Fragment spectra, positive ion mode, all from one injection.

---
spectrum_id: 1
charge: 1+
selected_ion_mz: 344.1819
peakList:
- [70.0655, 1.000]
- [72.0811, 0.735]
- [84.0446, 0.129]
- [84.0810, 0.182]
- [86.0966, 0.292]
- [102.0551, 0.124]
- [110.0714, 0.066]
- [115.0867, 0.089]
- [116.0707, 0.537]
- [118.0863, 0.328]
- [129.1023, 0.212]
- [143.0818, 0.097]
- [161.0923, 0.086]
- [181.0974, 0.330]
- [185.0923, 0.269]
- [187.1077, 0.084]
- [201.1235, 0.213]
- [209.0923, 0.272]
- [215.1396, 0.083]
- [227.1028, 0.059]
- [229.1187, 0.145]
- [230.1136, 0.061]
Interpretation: Likely Glu-Val-Pro, CC(C)C(NC(=O)C(N)CCC(=O)O)C(=O)N1CCCC1C(=O)O or a close isomer (C15H25N3O6, [M+H]+). RT 29 s.
Fragment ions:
  m/z 70.0655 C4H8N+
  m/z 72.0811 C4H10N+
  m/z 84.0446 C4H6NO+
  m/z 84.0810 C5H10N+
  m/z 86.0966 C5H12N+
  m/z 102.0551 C4H8NO2+
  m/z 110.0714 C5H8N3+
  m/z 115.0867 C5H11N2O+
  m/z 116.0707 C5H10NO2+
  m/z 118.0863 C5H12NO2+
  m/z 129.1023 C6H13N2O+
  m/z 143.0818 C6H11N2O2+
  m/z 161.0923 C6H13N2O3+
  m/z 181.0974 C9H13N2O2+
  m/z 185.0923 C8H13N2O3+
  m/z 187.1077 C8H15N2O3+
  m/z 201.1235 C9H17N2O3+
  m/z 209.0923 C10H13N2O3+
  m/z 215.1396 C10H19N2O3+
  m/z 227.1028 C10H15N2O4+
  m/z 229.1187 C10H17N2O4+
  m/z 230.1136 C9H16N3O4+
Chance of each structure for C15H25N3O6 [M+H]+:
  Glu-Val-Pro, CC(C)C(NC(=O)C(N)CCC(=O)O)C(=O)N1CCCC1C(=O)O, p=74%
  Glu-Pro-Val, CC(C)C(NC(=O)C1CCCN1C(=O)C(N)CCC(=O)O)C(=O)O, p=4%
  none of these, p=22%

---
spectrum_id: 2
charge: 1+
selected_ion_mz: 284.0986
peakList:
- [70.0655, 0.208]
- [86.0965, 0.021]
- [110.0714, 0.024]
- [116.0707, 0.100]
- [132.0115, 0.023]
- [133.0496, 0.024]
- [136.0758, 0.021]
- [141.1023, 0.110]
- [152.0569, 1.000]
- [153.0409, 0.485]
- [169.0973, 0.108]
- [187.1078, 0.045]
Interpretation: [M+H]+ of C10H13N5O5; best candidate, uncertain: Guanosine, Nc1nc2c(ncn2C2OC(CO)C(O)C2O)c(=O)[nH]1. Class: Purine nucleosides. RT 23 s.
Fragment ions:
  m/z 70.0655 C4H8N+
  m/z 116.0707 C5H10NO2+
  m/z 141.1023 C7H13N2O+
  m/z 152.0569 C5H6N5O+
  m/z 153.0409 C5H5N4O2+
  m/z 169.0973 C8H13N2O2+
Chance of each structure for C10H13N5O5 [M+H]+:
  Guanosine, Nc1nc2c(ncn2C2OC(CO)C(O)C2O)c(=O)[nH]1, p=67%
  none of these, p=33%

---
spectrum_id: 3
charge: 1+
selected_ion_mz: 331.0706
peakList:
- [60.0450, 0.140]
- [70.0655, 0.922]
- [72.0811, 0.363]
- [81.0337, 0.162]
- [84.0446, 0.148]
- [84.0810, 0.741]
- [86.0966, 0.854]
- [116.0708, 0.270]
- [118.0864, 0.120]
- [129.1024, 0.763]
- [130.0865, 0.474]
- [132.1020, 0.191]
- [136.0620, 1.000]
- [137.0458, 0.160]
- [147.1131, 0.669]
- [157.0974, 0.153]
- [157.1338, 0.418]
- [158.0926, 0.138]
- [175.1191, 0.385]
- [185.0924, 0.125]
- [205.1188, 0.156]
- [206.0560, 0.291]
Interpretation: Small ions: 158.0926 C6H12N3O2+, 157.0974 C7H13N2O2+, 137.0458 C5H5N4O+, 136.0620 C5H6N5+, 130.0865 C6H12NO2+, 129.1024 C6H13N2O+, 118.0864 C5H12NO2+, 116.0708 C5H10NO2+, 86.0966 C5H12N+, 84.0810 C5H10N+, 84.0446 C4H6NO+, 81.0337 C5H5O+, 72.0811 C4H10N+, 70.0655 C4H8N+, 60.0450 C2H6NO+. Possible markers: 136.0620 (protonated adenine), 84.0810 (lysine or pipecolate immonium), 70.0655 (proline immonium). Formula: undetermined. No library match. RT 20 s.

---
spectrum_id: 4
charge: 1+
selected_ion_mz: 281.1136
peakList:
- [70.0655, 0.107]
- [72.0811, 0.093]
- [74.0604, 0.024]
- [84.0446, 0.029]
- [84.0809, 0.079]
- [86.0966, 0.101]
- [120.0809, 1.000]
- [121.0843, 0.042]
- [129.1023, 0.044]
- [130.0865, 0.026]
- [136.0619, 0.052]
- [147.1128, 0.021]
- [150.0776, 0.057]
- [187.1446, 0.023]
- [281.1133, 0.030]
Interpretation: Likely H-phe-asp-oh, NC(Cc1ccccc1)C(=O)NC(CC(=O)O)C(=O)O or a close isomer (C13H16N2O5, [M+H]+). Class: Carboxylic acids and derivatives. RT 28 s.
Fragment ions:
  m/z 70.0655 C4H8N+
  m/z 72.0811 C4H10N+
  m/z 84.0809 C5H10N+
  m/z 86.0966 C5H12N+
  m/z 120.0809 C8H10N+
  m/z 129.1023 C6H13N2O+
  m/z 281.1133 C13H17N2O5+ (precursor)
Chance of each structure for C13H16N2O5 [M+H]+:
  H-phe-asp-oh, NC(Cc1ccccc1)C(=O)NC(CC(=O)O)C(=O)O, p=71%
  none of these, p=29%

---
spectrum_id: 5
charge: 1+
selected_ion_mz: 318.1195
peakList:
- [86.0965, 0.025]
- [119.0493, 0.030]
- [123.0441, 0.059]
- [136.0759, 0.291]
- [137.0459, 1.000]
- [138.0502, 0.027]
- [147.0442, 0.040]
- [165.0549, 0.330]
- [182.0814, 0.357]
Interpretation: Tentative formulas, best first: C14H16N5O4+ (score 0.70, explains 90%); C14H24NO3S2+ (score 0.30, explains 89%). Top candidate: [M+H]+ of C14H15N5O4. Under C14H16N5O4+: fragments: 182.0814 C9H12NO3+, 165.0549 C9H9O3+, 147.0442 C9H7O2+, 137.0459 C5H5N4O+, 136.0759 C8H10NO+, 123.0441 C7H7O2+. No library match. RT 21 s.

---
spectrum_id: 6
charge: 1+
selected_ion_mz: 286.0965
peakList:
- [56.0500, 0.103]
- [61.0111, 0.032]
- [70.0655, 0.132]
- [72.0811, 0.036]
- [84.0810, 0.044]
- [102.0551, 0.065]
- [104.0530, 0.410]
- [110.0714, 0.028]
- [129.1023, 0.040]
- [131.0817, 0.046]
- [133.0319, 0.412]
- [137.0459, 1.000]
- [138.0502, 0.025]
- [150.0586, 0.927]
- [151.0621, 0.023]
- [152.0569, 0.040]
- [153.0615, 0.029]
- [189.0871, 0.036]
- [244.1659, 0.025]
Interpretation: Small ions: 137.0459 C5H5N4O+, 102.0551 C4H8NO2+, 70.0655 C4H8N+, 56.0500 C3H6N+. Tentative formulas, best first: C10H16N5O3S+ (score 0.26, explains 95%). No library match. RT 20 s.

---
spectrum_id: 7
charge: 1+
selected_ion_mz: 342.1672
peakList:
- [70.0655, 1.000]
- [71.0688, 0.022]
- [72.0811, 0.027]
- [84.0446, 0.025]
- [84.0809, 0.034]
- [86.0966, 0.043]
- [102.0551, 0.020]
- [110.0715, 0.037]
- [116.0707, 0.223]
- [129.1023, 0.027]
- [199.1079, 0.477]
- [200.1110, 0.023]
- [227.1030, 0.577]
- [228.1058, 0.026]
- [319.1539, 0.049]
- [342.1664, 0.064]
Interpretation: Likely Pro-Glu-Pro, O=C(O)CCC(NC(=O)C1CCCN1)C(=O)N1CCCC1C(=O)O or a close isomer (C15H23N3O6, [M+H]+). RT 24 s.
Fragment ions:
  m/z 70.0655 C4H8N+
  m/z 86.0966 C5H12N+
  m/z 116.0707 C5H10NO2+
  m/z 199.1079 C9H15N2O3+
  m/z 227.1030 C10H15N2O4+
  m/z 342.1664 C15H24N3O6+ (precursor)
Chance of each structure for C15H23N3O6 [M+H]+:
  Pro-Glu-Pro, O=C(O)CCC(NC(=O)C1CCCN1)C(=O)N1CCCC1C(=O)O, p=73%
  none of these, p=27%

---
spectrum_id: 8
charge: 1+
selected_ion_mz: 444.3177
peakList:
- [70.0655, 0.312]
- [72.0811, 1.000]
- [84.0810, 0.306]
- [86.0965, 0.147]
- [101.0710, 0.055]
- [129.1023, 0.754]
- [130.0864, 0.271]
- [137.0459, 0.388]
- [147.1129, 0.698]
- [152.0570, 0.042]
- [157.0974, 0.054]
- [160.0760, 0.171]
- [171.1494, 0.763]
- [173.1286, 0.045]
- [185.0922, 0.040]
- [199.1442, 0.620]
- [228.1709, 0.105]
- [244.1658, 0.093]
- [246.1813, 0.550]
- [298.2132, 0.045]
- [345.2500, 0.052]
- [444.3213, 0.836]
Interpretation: Small ions: 171.1494 C9H19N2O+, 157.0974 C7H13N2O2+, 147.1129 C6H15N2O2+, 137.0459 C5H5N4O+, 130.0864 C6H12NO2+, 129.1023 C6H13N2O+, 101.0710 C4H9N2O+, 86.0965 C5H12N+, 84.0810 C5H10N+, 72.0811 C4H10N+, 70.0655 C4H8N+. Possible markers: 84.0810 (lysine or pipecolate immonium), 70.0655 (proline immonium). Tentative formulas, best first: C21H42N5O5+ (score 0.38, explains 100%). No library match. RT 25 s.
